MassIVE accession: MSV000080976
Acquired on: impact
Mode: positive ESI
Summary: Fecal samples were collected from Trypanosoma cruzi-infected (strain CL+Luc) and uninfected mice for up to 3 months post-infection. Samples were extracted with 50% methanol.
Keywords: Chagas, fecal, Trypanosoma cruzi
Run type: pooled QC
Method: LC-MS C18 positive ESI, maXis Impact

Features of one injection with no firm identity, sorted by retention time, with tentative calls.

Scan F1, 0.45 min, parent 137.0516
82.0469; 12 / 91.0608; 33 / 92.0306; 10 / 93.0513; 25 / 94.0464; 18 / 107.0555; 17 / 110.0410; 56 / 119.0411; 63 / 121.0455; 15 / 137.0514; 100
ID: Neutral losses: H2O to 119.0411, HCN to 110.0410, HNCO to 94.0464, CH3NO to 92.0306.

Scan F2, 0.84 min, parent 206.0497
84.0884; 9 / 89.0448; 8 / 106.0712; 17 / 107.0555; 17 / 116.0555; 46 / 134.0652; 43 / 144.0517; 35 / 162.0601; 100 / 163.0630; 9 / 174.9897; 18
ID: Tentative composition C7H12NO4S+. A better scan would help confirm this.
Peak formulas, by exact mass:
- 134.0652 = C5H12NOS+ (C2O3 lost)
- 162.0601 = C6H12NO2S+ (CO2 lost)

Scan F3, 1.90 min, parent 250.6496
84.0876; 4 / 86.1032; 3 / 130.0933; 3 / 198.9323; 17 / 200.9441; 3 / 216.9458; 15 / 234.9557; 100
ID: Likely inorganic or metal-containing ion.

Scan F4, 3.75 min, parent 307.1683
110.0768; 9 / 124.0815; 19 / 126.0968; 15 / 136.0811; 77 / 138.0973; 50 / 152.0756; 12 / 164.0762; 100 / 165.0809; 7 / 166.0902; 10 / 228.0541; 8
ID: Ion formula C16H23N2O4+; adduct and structure open. A better scan would help confirm this. Some main peaks are unassigned, so the spectrum may be mixed.

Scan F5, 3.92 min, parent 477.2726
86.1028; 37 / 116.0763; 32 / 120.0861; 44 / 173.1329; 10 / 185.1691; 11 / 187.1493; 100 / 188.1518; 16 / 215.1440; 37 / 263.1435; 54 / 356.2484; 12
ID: Likely formula C24H36N4O6 ([M+H]+, ion C24H37N4O6+).

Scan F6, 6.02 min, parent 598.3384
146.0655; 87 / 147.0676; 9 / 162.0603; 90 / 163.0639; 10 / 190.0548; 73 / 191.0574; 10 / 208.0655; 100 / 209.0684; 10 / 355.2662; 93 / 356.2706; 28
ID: Formula candidates: C31H52NO8S+ 0.09.

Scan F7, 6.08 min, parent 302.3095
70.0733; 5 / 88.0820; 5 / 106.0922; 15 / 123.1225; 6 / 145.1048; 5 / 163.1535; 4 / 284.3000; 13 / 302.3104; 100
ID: Ion formula C18H40NO2+; adduct and structure open. A better scan would help confirm this.

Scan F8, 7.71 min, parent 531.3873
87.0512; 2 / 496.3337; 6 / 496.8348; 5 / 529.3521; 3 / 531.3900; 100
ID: Tentative composition C27H56NaO8+. This ion alone may not settle the call.
